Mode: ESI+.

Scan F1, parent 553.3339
86.0964	39
130.0497	76 C5H8NO3+
147.0762	317 C5H11N2O3+
169.1333	37
183.1489	151 C10H19N2O+
197.1282	25
211.1438	176 C11H19N2O2+
227.1024	79
244.1288	1000 C10H18N3O4+
310.2116	33
343.1973	41 C15H27N4O5+
553.3337	155 C26H45N6O7+ (precursor)
Call: [M+H]+ of C26H44N6O7; a weak lead is CC(C)CC(N)C(=O)N1CCCC1C(=O)NC(C(=O)N1CCCC1C(=O)NC(CCC(N)=O)C(=O)O)C(C)C or something close to it. Confidence 0.54. Elutes at 117 s.
Possible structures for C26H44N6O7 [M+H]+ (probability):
- CC(C)CC(N)C(=O)N1CCCC1C(=O)NC(C(=O)N1CCCC1C(=O)NC(CCC(N)=O)C(=O)O)C(C)C: 54%
- CCC(C)C(N)C(=O)N1CCCC1C(=O)NC(C(=O)N1CCCC1C(=O)NC(CCC(N)=O)C(=O)O)C(C)C (in silico): 7%
- none of these: 39%

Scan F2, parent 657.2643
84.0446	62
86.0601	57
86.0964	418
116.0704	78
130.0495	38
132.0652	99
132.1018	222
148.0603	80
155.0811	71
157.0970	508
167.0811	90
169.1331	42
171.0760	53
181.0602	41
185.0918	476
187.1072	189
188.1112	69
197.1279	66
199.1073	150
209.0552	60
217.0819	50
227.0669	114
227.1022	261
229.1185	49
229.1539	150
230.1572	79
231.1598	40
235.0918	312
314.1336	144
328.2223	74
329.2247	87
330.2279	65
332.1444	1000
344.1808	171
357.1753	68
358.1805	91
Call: By mass alone: 132.0652 C5H10NO3+, 116.0704 C5H10NO2+, 86.0964 C5H12N+, 86.0601 C4H8NO+, 84.0446 C4H6NO+. Elutes at 108 s.

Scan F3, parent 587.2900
86.0964	69 C5H12N+
127.0863	270 C6H11N2O+
150.0581	20
155.0813	352 C7H11N2O2+
159.1126	73 C7H15N2O2+
183.1489	24
199.1070	22
227.1018	25
247.1105	1000
252.1329	28
304.1312	182
343.1866	22
401.1848	751 C17H29N4O5S+
587.2985	66
Call: C25H43N6O8S+; most likely C25H42N6O8S as [M+H]+. No structure assigned. Confidence 0.85. Elutes at 126 s.

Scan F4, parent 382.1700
86.0963	12
98.0599	18 C5H8NO+
120.0802	11
126.0547	23 C6H8NO2+
138.0523	227 C5H9NNaO2+
172.0401	24 C10H6NO2+
177.1012	11
188.0678	347
195.0763	22
217.0946	166 C10H14N2NaO2+
223.0718	11
235.1049	291 C10H16N2NaO3+
251.0822	19
269.0923	85
285.1205	108 C14H18N2NaO3+
295.1041	20 C15H16N2NaO3+
364.1628	30 C19H23N3NaO3+
382.1736	1000 C19H25N3NaO4+ (precursor)
Call: [M+Na]+ of C19H25N3O4; a weak lead is Pro-Pro-Phe, O=C(O)C(Cc1ccccc1)NC(=O)C1CCCN1C(=O)C1CCCN1 or something close to it. Confidence 0.53. Elutes at 125 s.
Possible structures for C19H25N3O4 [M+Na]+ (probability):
- Pro-Pro-Phe, O=C(O)C(Cc1ccccc1)NC(=O)C1CCCN1C(=O)C1CCCN1: 53%
- none of these: 47%

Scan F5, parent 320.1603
120.0806	309 C8H10N+
127.0864	1000 C6H11N2O+
128.0704	20
155.0454	44 C6H7N2O3+
155.0813	515 C7H11N2O2+
166.0861	83 C9H12NO2+
188.0704	55 C11H10NO2+
263.1385	171 C14H19N2O3+
303.1331	32
320.1599	82 C16H22N3O4+ (precursor)
Call: Likely Gly-Pro-Phe, NCC(=O)N1CCCC1C(=O)NC(Cc1ccccc1)C(=O)O or a close isomer (C16H21N3O4, [M+H]+). Class: Polypeptides. Confidence 0.73. Elutes at 111 s.
Possible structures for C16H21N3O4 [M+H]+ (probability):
- Gly-Pro-Phe, NCC(=O)N1CCCC1C(=O)NC(Cc1ccccc1)C(=O)O: 73%
- none of these: 27%

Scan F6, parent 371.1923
84.0444	1000 C4H6NO+
86.0964	444 C5H12N+
101.0708	26
129.0656	913 C5H9N2O2+
132.1017	337 C6H14NO2+
167.0812	59 C8H11N2O2+
195.0761	189 C9H11N2O3+
197.1282	175 C10H17N2O2+
212.1027	286 C9H14N3O3+
223.0712	99 C10H11N2O4+
225.1232	21
240.0976	507 C10H14N3O4+
242.1500	25
243.1335	193 C11H19N2O4+
308.1596	53 C15H22N3O4+
354.1656	47 C16H24N3O6+
Call: C16H27N4O6+; most likely C16H26N4O6 as [M+H]+. No structure assigned. Confidence 0.82. Elutes at 113 s.
Possible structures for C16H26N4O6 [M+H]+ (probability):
- CC(C)CC(NC(=O)C(CCC(N)=O)NC(=O)C1CCC(=O)N1)C(=O)O (in silico): 9%
- CCC(C)C(NC(=O)C(CCC(N)=O)NC(=O)C1CCC(=O)N1)C(=O)O (in silico): 3%
- none of these: 88%

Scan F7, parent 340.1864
84.0443	224 C4H6NO+
86.0964	926 C5H12N+
132.1016	682 C6H14NO2+
181.0968	1000 C9H13N2O2+
209.0917	626 C10H13N2O3+
229.1543	77 C11H21N2O3+
322.1747	22
Call: C16H26N3O5+; most likely C16H25N3O5 as [M+H]+. No structure assigned. Confidence 0.74. Elutes at 122 s.
Possible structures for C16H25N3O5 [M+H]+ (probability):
- CC(C)CC(NC(=O)C1CCCN1C(=O)C1CCC(=O)N1)C(=O)O (in silico): 8%
- CCC(C)C(NC(=O)C1CCCN1C(=O)C1CCC(=O)N1)C(=O)O (in silico): 6%
- none of these: 86%

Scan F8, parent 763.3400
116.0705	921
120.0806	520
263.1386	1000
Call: By mass alone: 120.0806 C8H10N+, 116.0705 C5H10NO2+. Elutes at 115 s.

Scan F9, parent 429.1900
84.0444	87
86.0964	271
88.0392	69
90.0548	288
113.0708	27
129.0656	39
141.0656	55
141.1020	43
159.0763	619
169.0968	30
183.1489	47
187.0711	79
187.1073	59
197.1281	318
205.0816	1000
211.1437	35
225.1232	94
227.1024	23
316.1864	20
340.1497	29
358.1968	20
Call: By mass alone: 90.0548 C3H8NO2+, 88.0392 C3H6NO2+, 86.0964 C5H12N+, 84.0444 C4H6NO+. Elutes at 112 s.

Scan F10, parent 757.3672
84.0445	37
86.0963	121 C5H12N+
98.0599	42 C5H8NO+
102.0550	45 C4H8NO2+
126.0551	56 C6H8NO2+
157.0971	1000 C7H13N2O2+
185.0919	446 C8H13N2O3+
195.1125	133 C10H15N2O2+
197.1283	73 C10H17N2O2+
199.1072	198 C9H15N2O3+
205.0822	89
215.1392	78 C10H19N2O3+
216.0977	44
217.0819	41
227.1027	429
244.1294	46
264.1342	107 C13H18N3O3+
282.1446	109
324.1547	161
328.2232	40
329.2254	42
340.1865	93
383.1920	56
393.1777	55
409.2450	40
411.1867	260
430.2077	41
437.2403	42
454.2281	45
496.2771	49
506.2606	41
524.2711	231
573.2881	93
638.3157	74 C28H44N7O10+
670.3373	67 C29H48N7O11+
757.3734	272 C32H53N8O13+ (precursor)
Call: C32H53N8O13+; most likely C32H52N8O13 as [M+H]+. No structure assigned. Confidence 0.81. Elutes at 115 s.

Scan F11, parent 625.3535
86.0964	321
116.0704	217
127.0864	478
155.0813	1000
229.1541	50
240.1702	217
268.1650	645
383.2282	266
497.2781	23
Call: By mass alone: 116.0704 C5H10NO2+, 86.0964 C5H12N+. Elutes at 117 s.

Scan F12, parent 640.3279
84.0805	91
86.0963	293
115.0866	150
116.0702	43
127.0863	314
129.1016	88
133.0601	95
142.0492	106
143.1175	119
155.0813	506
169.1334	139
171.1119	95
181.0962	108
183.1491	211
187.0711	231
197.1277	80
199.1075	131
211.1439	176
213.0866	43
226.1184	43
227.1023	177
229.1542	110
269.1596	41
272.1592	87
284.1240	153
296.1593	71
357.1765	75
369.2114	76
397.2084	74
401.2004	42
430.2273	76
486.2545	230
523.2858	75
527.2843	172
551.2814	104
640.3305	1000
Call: By mass alone: 116.0702 C5H10NO2+, 115.0866 C5H11N2O+, 86.0963 C5H12N+, 84.0805 C5H10N+. Elutes at 109 s.

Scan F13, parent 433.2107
86.0600	879 C4H8NO+
86.0964	204 C5H12N+
104.0526	42 C4H10NS+
113.0707	29
114.0547	59 C5H8NO2+
142.0498	45 C6H8NO3+
143.0813	285 C6H11N2O2+
150.0582	93 C5H12NO2S+
159.0761	34
161.0742	30
171.0762	482 C7H11N2O3+
183.1493	22
189.0865	59 C7H13N2O4+
199.1437	154 C10H19N2O2+
207.0795	174
227.1389	172 C11H19N2O3+
284.1600	31
302.1709	30
320.1268	1000 C12H22N3O5S+
433.2096	359 C18H33N4O6S+ (precursor)
Call: C18H33N4O6S+; most likely C18H32N4O6S as [M+H]+. No structure assigned. Confidence 0.75. Elutes at 114 s.

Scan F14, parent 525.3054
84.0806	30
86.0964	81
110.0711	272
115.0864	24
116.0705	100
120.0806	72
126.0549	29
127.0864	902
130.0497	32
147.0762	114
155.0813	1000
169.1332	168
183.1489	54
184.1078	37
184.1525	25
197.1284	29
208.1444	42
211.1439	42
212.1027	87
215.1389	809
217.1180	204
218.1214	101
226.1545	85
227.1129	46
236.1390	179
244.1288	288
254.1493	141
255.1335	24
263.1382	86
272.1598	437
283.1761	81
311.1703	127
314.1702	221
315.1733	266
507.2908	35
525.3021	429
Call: By mass alone: 120.0806 C8H10N+, 116.0705 C5H10NO2+, 86.0964 C5H12N+. Elutes at 113 s.

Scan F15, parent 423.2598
86.0964	503 C5H12N+
98.0599	214 C5H8NO+
116.0704	302 C5H10NO2+
126.0547	266 C6H8NO2+
167.1175	108 C9H15N2O+
183.1488	537 C10H19N2O+
195.1122	210 C10H15N2O2+
211.1437	426 C11H19N2O2+
213.1227	51 C10H17N2O3+
229.1541	155 C11H21N2O3+
308.1960	317 C16H26N3O3+
326.2064	236 C16H28N3O4+
423.2595	1000 C21H35N4O5+ (precursor)
Call: C21H35N4O5+; most likely C21H34N4O5 as [M+H]+. No structure assigned. Class: Polypeptides. Confidence 0.78. Elutes at 125 s.
Possible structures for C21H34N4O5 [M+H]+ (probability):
- CC(C)CC(NC(=O)C1CCCN1C(=O)C1CCCN1)C(=O)N1CCCC1C(=O)O: 10%
- CCC(C)C(NC(=O)C1CCCN1C(=O)C1CCCN1)C(=O)N1CCCC1C(=O)O (in silico): 7%
- none of these: 83%

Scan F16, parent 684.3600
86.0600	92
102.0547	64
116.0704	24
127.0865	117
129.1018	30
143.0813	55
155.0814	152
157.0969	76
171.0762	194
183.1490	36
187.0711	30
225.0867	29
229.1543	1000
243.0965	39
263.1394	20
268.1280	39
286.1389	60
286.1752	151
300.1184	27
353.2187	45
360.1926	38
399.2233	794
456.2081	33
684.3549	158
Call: By mass alone: 102.0547 C4H8NO2+, 86.0600 C4H8NO+. Elutes at 122 s.

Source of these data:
Species: Pseudomonas
Acquired on: Q Exactive
Study design: Bioactivity-guided fractionation of a crude Pseudomonas extract. The extract was separated by solid-phase extraction steps and numbered fractions, which were analysed by LC-MS/MS.
Title: Fractions Pseudomonas
Keywords: Bioactivity guided fractionation
